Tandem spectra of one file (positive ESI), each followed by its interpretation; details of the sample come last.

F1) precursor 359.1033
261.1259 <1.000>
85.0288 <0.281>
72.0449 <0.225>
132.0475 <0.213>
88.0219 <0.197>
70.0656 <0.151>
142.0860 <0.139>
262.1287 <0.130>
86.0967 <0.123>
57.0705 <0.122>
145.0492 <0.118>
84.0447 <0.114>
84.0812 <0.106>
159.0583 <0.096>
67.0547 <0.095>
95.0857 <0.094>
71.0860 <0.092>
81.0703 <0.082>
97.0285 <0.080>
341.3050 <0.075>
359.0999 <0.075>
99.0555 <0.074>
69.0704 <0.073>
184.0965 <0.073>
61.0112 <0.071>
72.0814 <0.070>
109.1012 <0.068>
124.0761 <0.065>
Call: Tentatively Phosphopantetheine, CC(C)(COP(=O)(O)O)C(O)C(=O)NCCC(=O)NCCS (C11H23N2O7PS, [M+H]+). (p = 0.65). RT 69 s.
Possible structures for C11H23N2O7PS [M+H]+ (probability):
Phosphopantetheine, CC(C)(COP(=O)(O)O)C(O)C(=O)NCCC(=O)NCCS (65%)
4'-Phosphopantetheine, CC(C)(COO[PH](=O)O)C(O)C(=O)NCCC(=O)NCCS (5%)
not listed (30%)

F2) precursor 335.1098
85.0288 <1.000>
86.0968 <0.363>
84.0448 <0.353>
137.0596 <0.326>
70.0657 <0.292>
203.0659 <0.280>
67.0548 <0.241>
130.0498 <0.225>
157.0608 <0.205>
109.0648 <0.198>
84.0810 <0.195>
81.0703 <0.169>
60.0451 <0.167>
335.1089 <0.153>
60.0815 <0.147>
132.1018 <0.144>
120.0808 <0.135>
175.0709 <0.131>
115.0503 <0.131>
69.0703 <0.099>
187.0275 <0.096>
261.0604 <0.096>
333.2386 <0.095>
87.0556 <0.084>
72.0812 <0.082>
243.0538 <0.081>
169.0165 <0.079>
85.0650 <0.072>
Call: By mass alone: 157.0608 C6H9N2O3+, 130.0498 C5H8NO3+, 86.0968 C5H12N+, 85.0288 C4H5O2+, 84.0810 C5H10N+, 84.0448 C4H6NO+, 70.0657 C4H8N+, 67.0548 C5H7+. Commonly read as 86.0968 (leucine or isoleucine immonium), 85.0288 (the acylcarnitine marker), 84.0810 (lysine or pipecolate immonium), though other structures fit. Formula candidates: C13H15N6O5+ 0.10; C12H19N2O9+ 0.08. RT 71 s.

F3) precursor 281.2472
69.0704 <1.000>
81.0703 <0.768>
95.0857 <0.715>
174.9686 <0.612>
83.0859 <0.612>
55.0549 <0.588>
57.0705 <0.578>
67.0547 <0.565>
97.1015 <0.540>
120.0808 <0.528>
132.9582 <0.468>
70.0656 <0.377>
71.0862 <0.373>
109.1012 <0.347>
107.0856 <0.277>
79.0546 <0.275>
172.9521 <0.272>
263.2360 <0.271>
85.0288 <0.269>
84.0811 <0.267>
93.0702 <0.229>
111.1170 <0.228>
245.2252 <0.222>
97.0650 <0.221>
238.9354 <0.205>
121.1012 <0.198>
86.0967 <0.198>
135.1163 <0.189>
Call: By mass alone: 97.1015 C7H13+, 95.0857 C7H11+, 83.0859 C6H11+, 81.0703 C6H9+, 69.0704 C5H9+, 67.0547 C5H7+, 57.0705 C4H9+, 55.0549 C4H7+. RT 70 s.

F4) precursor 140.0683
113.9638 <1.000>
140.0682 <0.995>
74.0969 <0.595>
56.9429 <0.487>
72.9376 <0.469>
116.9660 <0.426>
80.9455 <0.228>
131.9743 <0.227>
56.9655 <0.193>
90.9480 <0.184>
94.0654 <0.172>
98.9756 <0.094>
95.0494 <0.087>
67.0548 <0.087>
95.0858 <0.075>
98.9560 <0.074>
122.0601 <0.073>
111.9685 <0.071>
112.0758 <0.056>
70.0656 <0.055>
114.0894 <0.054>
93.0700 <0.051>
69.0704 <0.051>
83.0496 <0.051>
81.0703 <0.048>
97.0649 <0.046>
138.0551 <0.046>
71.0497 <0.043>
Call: Reads as inorganic or metal-containing ion. A better scan would help confirm this. (p = 0.78). RT 68 s.

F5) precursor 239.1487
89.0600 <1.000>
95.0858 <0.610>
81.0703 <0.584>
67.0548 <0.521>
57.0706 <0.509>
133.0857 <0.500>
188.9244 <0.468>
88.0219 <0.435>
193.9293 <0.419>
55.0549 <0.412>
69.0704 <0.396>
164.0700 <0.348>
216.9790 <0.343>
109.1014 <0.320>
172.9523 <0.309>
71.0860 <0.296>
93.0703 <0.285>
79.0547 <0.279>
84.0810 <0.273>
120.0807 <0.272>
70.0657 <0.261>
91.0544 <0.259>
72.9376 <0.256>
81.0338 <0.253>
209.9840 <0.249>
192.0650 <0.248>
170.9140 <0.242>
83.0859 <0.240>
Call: By mass alone: 93.0703 C7H9+, 89.0600 C4H9O2+, 81.0703 C6H9+, 71.0860 C5H11+, 69.0704 C5H9+, 67.0548 C5H7+, 57.0706 C4H9+, 55.0549 C4H7+. Commonly read as 89.0600 (polyethylene glycol unit), though other structures fit. RT 70 s.

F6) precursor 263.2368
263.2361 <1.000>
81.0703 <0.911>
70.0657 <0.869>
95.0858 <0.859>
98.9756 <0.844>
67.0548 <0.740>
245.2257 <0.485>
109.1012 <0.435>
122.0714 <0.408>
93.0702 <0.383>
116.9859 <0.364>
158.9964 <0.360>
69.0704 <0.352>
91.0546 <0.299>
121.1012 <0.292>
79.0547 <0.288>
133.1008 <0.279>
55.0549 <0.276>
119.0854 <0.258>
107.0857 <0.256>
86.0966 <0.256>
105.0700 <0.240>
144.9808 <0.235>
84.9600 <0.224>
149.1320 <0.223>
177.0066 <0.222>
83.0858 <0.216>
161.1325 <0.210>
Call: By mass alone: 121.1012 C9H13+, 109.1012 C8H13+, 95.0858 C7H11+, 93.0702 C7H9+, 91.0546 C7H7+, 81.0703 C6H9+, 69.0704 C5H9+, 67.0548 C5H7+. Commonly read as 91.0546 (benzyl or tropylium), though other structures fit. RT 73 s.

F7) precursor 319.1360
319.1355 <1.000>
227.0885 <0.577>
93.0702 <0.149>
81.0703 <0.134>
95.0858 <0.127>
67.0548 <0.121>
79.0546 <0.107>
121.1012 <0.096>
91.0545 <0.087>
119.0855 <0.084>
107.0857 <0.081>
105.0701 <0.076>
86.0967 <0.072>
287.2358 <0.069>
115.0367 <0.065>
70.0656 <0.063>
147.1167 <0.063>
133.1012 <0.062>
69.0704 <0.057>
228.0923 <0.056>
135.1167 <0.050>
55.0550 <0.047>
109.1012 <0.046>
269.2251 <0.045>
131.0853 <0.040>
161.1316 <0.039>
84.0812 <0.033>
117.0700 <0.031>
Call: By mass alone: 121.1012 C9H13+, 119.0855 C9H11+, 95.0858 C7H11+, 93.0702 C7H9+, 91.0545 C7H7+, 81.0703 C6H9+, 79.0546 C6H7+, 67.0548 C5H7+. Commonly read as 91.0545 (benzyl or tropylium), though other structures fit. RT 72 s.

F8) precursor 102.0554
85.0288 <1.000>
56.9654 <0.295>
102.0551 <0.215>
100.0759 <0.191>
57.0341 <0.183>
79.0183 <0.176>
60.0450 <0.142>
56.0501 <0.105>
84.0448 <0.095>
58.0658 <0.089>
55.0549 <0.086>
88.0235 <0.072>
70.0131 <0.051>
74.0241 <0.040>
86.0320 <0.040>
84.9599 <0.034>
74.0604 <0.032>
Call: Losses from the precursor: NH3 to 85.0288, C2H2O to 60.0450, CH3NO to 57.0341, CH2O2 to 56.0501. C4H8NO2+; most likely C4H7NO2 as [M+H]+. No structure assigned. (p = 0.72). RT 70 s.
Possible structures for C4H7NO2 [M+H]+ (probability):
Acetoacetamide, CC(=O)CC(N)=O (24%)
not listed (76%)

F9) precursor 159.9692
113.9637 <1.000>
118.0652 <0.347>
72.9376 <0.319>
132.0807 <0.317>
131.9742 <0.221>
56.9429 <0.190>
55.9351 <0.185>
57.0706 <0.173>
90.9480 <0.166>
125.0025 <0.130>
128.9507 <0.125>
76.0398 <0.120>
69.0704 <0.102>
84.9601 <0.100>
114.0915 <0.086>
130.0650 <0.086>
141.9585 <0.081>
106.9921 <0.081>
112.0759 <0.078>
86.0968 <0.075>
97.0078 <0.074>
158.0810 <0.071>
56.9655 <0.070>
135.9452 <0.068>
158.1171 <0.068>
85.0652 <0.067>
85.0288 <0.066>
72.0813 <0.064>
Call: Reads as iron adduct ion (FeC3H6NO3+). (p = 0.97). RT 73 s.

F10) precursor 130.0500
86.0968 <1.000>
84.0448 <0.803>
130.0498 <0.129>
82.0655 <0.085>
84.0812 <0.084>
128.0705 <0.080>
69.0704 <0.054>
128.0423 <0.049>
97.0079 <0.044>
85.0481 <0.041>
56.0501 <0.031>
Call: Losses from the precursor: CH2O2 to 84.0448. Composition C5H8NO3+; not identified further. Much of the strong signal is not assigned to this ion. RT 68 s.

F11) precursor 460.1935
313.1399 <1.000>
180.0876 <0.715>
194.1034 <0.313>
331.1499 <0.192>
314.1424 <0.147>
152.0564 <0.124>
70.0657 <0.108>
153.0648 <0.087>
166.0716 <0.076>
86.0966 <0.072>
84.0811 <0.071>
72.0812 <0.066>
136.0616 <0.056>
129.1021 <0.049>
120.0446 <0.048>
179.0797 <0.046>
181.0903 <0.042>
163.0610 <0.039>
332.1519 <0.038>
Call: [M+H]+ of C20H25N7O6, probably 5-methyltetrahydrofolic acid, CN1c2c(nc(N)[nH]c2=O)NCC1CNc1ccc(C(=O)NC(CCC(=O)O)C(=O)O)cc1. (p = 0.75). RT 71 s.
Possible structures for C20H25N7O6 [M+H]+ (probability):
5-methyltetrahydrofolic acid, CN1c2c(nc(N)[nH]c2=O)NCC1CNc1ccc(C(=O)NC(CCC(=O)O)C(=O)O)cc1 (75%)
Nc1nc2c(c(=O)[nH]1)NC(CCNc1ccc(C(=O)NC(CCC(=O)O)C(=O)O)cc1)CN2 (6%)
NC1NC(=O)C2=C(NCC3CN(c4ccc(C(=O)NC(CCC(=O)O)C(=O)O)cc4)CN23)N1 (6%)
Cn1c(N)nc(=O)c2c1NCC(CNc1ccc(C(=O)NC(CCC(=O)O)C(=O)O)cc1)N2 (4%)
not listed (9%)

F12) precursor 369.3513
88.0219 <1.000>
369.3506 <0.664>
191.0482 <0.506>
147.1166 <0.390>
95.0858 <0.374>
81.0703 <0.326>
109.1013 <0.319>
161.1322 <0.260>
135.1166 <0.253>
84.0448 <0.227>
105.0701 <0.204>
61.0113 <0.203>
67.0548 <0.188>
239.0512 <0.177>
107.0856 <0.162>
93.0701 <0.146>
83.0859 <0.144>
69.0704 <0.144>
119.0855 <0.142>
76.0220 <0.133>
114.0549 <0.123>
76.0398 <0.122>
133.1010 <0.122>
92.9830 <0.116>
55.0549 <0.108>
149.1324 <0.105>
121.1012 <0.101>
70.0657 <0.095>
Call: Composition C27H45+; not identified further. (p = 0.99). RT 74 s.
Possible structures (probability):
Cholestan-3-One, CC(C)CCCC(C)C1CCC2C3CCC4CC(=O)CCC4(C)C3CCC12C as [M+H-H2O]+ (10%)
5-beta-cholestan-3-beta,6-beta-diol, CC(C)CCCC(C)C1CCC2C3CC(O)C4CC(O)CCC4(C)C3CCC12C as [M+H-2H2O]+ (10%)
5alpha-Hydroxycholesterol, CC(C)CCCC(C)C1CCC2C3CCC4(O)CC(O)CCC4(C)C3CCC12C as [M+H-2H2O]+ (5%)
CC(C)CCCC(C)C1CCC2C3CCC4CC(O)CC(O)C4(C)C3CCC12C as [M+H-2H2O]+ (5%)
5alpha-cholestane-5,6beta-diol, CC(C)CCCC(C)C1CCC2C3CC(O)C4(O)CCCCC4(C)C3CCC12C as [M+H-2H2O]+ (4%)
not listed (66%)

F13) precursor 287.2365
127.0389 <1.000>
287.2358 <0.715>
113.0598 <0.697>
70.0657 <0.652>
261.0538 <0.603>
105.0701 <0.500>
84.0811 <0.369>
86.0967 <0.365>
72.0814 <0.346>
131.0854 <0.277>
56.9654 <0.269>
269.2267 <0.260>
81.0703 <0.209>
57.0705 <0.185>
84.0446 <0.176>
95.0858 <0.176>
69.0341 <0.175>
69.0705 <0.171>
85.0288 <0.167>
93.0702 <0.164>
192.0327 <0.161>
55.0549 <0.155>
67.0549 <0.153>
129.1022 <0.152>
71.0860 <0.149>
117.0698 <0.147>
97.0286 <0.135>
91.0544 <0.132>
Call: Losses from the precursor: H2O to 269.2267. By mass alone: 131.0854 C10H11+, 105.0701 C8H9+, 86.0967 C5H12N+, 84.0811 C5H10N+, 81.0703 C6H9+, 72.0814 C4H10N+, 70.0657 C4H8N+, 57.0705 C4H9+. Commonly read as 86.0967 (leucine or isoleucine immonium), 84.0811 (lysine or pipecolate immonium), 70.0657 (proline immonium), though other structures fit. RT 71 s.

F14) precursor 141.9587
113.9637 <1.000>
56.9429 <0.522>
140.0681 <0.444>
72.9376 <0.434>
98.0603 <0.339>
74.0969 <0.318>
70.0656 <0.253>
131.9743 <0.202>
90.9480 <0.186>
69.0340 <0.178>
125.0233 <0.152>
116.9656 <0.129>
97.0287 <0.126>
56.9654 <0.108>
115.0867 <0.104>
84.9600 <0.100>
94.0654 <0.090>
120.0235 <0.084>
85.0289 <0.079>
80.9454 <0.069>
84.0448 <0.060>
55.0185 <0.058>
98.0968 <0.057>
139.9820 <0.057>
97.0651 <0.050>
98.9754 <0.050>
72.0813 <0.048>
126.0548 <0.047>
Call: Reads as iron adduct ion (FeC3H4NO2+). (p = 0.97). RT 73 s.

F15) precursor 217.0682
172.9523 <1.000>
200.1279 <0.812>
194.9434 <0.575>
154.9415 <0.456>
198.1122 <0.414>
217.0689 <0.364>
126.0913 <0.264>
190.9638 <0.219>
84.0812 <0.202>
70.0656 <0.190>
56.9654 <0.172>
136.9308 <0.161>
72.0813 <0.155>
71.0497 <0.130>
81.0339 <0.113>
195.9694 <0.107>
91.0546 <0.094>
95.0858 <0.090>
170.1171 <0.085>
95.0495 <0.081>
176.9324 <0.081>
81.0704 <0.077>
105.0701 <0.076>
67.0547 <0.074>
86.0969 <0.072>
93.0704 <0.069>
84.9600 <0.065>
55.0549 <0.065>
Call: By mass alone: 105.0701 C8H9+, 93.0704 C7H9+, 91.0546 C7H7+, 81.0339 C5H5O+, 71.0497 C4H7O+, 70.0656 C4H8N+, 67.0547 C5H7+, 55.0549 C4H7+. Commonly read as 70.0656 (proline immonium), though other structures fit. RT 72 s.

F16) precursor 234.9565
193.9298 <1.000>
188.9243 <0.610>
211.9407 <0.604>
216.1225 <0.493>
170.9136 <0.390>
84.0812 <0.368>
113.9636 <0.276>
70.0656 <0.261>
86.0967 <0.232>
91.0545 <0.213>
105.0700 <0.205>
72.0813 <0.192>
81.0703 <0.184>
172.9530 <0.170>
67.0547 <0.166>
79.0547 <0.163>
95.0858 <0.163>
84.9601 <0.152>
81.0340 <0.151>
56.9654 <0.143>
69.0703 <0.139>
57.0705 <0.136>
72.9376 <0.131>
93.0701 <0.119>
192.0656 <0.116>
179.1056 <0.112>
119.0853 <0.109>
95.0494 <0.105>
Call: Reads as iron adduct ion (FeC5H8N2O3Cl+). (p = 0.79). RT 70 s.

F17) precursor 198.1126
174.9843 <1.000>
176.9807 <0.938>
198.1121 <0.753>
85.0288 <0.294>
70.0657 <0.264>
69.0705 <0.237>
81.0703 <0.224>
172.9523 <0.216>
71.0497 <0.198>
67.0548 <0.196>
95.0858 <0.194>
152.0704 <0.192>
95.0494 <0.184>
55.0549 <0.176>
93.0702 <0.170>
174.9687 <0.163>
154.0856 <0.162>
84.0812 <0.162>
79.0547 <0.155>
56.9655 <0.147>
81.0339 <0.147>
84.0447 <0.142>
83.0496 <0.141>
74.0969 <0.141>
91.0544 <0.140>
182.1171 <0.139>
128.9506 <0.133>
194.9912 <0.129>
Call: Losses from the precursor: C2H6O to 152.0704, C5H7NO3 to 69.0705. Composition C10H16NO3+; not identified further. (p = 0.92). RT 73 s.
Possible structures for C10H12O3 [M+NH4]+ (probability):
Coniferyl alcohol, COc1cc(C=CCO)ccc1O (11%)
not listed (89%)

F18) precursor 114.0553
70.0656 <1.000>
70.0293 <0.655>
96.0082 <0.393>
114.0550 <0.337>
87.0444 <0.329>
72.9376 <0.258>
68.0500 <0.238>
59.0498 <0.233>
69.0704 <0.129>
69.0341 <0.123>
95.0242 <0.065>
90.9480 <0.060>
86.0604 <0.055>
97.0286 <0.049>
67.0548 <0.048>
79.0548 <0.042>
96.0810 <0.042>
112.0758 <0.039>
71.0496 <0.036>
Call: Losses from the precursor: HCN to 87.0444, CO2 to 70.0656, CH3NO to 69.0341, CH2O2 to 68.0500. C5H8NO2+; most likely C5H7NO2 as [M+H]+. No structure assigned. (p = 0.84). RT 74 s.

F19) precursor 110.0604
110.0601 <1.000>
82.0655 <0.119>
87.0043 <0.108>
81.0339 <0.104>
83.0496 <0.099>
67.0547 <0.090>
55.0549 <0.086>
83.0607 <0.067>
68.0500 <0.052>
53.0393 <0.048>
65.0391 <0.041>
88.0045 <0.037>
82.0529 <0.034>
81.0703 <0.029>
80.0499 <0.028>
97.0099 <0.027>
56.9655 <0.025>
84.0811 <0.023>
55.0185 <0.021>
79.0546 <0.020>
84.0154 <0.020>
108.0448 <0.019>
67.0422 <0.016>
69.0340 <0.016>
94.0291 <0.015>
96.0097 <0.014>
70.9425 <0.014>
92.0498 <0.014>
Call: Losses from the precursor: HCN to 83.0496, CO to 82.0655, C2H2O to 68.0500, HNCO to 67.0547. Best ion formula, uncertain: C6H8NO+. A better scan would help confirm this. (p = 0.87). RT 69 s.

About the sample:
Species: Mus musculus
Acquired on: Q Exactive Plus
Preparation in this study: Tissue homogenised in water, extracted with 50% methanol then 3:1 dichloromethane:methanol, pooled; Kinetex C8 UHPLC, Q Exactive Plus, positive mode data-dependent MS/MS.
Strain: C3H/HeJ
Material: liver
Treatment: uninfected, no treatment
Method: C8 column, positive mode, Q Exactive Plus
Health: healthy
Time: 17 days after infection
Study: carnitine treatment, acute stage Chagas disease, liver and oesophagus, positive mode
